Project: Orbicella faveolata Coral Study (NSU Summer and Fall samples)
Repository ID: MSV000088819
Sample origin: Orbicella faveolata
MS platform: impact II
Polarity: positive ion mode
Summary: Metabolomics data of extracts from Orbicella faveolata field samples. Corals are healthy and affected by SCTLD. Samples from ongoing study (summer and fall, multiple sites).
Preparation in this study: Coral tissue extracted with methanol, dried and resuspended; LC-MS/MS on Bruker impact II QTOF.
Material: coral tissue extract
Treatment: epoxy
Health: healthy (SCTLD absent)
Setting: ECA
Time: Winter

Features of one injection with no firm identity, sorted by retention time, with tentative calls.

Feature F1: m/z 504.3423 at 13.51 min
79.0542/6% C6H7+, 86.0960/25% C5H12N+, 91.0538/8% C7H7+, 93.0702/6% C7H9+, 95.0860/7% C7H11+, 104.1070/100% C5H14NO+, 105.0697/5% C8H9+, 105.1103/6%, 119.0862/5% C9H11+, 124.9994/5%, 129.0547/5% C6H9O3+, 146.9814/20% C2H5NaO4P+, 184.0738/7%, 361.2746/30% C23H37O3+, 362.2786/16%, 445.2686/26% C21H43NaO6P+, 504.3417/95% C24H52NNaO6P+ precursor
-> A weak lead: LPC O-16:0, C24H52NO6P, [M+Na]+. Confidence 0.58.

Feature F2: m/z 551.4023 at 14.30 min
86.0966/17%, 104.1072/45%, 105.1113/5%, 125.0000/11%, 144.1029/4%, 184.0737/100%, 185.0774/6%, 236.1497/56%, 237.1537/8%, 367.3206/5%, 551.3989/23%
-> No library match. No formula scored well. By mass alone: 104.1072 C5H14NO+, 86.0966 C5H12N+.

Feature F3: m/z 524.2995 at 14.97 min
86.0967/12% C5H12N+, 94.0646/5% C6H8N+, 98.0962/5% C6H12N+, 104.1068/44% C5H14NO+, 116.1069/16% C6H14NO+, 124.9993/5% C2H6O4P+, 126.0314/16% C2H9NO3P+, 127.0391/6% C6H7O3+, 150.0312/10% C4H9NO3P+, 168.0417/9% C4H11NO4P+, 184.0735/100%, 185.0785/5%, 216.0429/5% C8H11NO4P+, 252.0636/41% C8H15NO6P+, 262.2532/34% C18H32N+, 263.2545/5%, 264.2682/12% C18H34N+, 270.0741/13% C8H17NO7P+, 341.3038/10% C21H41O3+, 515.2908/20%, 515.7933/10%, 516.2987/10%
-> Best ion formula, uncertain: C24H47NO9P+. Confidence 0.65.

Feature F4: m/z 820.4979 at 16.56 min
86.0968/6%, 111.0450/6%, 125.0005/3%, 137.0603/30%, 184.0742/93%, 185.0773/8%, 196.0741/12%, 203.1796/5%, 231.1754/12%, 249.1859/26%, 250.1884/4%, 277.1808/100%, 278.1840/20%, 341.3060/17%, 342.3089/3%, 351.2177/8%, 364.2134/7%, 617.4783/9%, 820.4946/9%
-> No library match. No formula scored well. By mass alone: 137.0603 C8H9O2+, 111.0450 C6H7O2+, 86.0968 C5H12N+.

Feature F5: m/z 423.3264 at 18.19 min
81.0705/6% C6H9+, 83.0858/7% C6H11+, 93.0701/10% C7H9+, 95.0860/15% C7H11+, 97.1018/5% C7H13+, 105.0702/5% C8H9+, 107.0861/8% C8H11+, 109.1010/10% C8H13+, 121.1010/8% C9H13+, 123.1163/6% C9H15+, 133.1008/6% C10H13+, 137.1324/5% C10H17+, 147.0806/5% C10H11O+, 161.0971/12%, 189.0910/73% C12H13O2+, 190.0946/7%, 203.1066/11% C13H15O2+, 229.1219/5% C15H17O2+, 269.1554/12%, 325.2172/8% C22H29O2+, 423.3258/100% C29H43O2+ precursor
-> Ion C29H43O2+, likely [M+H]+ of C29H42O2; structure open. Confidence 0.76.

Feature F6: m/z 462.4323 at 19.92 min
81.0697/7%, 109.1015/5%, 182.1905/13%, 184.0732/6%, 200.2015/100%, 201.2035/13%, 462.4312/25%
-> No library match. Ranked ion formulas (unconfirmed): C30H56NO2+, score 0.38. By mass alone: 81.0697 C6H9+.

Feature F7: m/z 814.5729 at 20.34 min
71.0851/4% C5H11+, 85.1009/5% C6H13+, 86.0965/22% C5H12N+, 104.1069/25% C5H14NO+, 113.1323/4%, 124.9999/4%, 132.1019/6% C6H14NO2+, 146.9819/37% C2H5NaO4P+, 184.0738/100%, 185.0778/7%, 631.5046/7%, 755.4970/8% C43H73NaO7P+, 814.5725/77% C46H82NNaO7P+ precursor
-> Best ion formula, uncertain: C46H82NNaO7P+. Class: Glycerophospholipids. Confidence 0.87.

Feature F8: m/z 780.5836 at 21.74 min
86.0961/4% C5H12N+, 98.0968/8% C6H12N+, 104.1067/5% C5H14NO+, 184.0738/100%, 196.0738/61% C6H15NO4P+, 197.0779/3%, 777.6075/5%, 780.5924/18% C45H83NO7P+ precursor
-> Best ion formula, uncertain: C45H83NO7P+.

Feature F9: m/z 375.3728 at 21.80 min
135.0927/2%, 137.1064/2% C8H13N2+, 249.2328/21% C16H29N2+, 250.2370/4%, 263.2480/19% C17H31N2+, 264.2517/4%, 360.3528/3%, 373.3583/4%, 375.3746/100% C25H47N2+ precursor
-> Best ion formula, uncertain: C25H47N2+. Confidence 0.75.

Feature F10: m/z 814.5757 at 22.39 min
85.1015/4%, 86.0971/7% C5H12N+, 104.1077/13% C5H14NO+, 132.1026/4%, 146.9824/14% C2H5NaO4P+, 184.0739/100%, 185.0767/6%, 276.2695/14% C19H34N+, 631.5055/4%, 794.6511/6%, 814.5770/33% C46H82NNaO7P+ precursor
-> Best ion formula, uncertain: C46H82NNaO7P+. Confidence 0.87.

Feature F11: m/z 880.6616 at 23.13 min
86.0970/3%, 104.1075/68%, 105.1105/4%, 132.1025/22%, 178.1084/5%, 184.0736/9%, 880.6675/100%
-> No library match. No formula scored well. By mass alone: 132.1025 C6H14NO2+, 104.1075 C5H14NO+.

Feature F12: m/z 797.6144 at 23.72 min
86.0966/4% C5H12N+, 125.0004/4%, 184.0740/100%, 185.0773/11%, 794.6047/11%, 795.6091/12%
-> Best ion formula, uncertain: C45H86N2O7P+. This ion alone may not settle the call. Confidence 0.57.
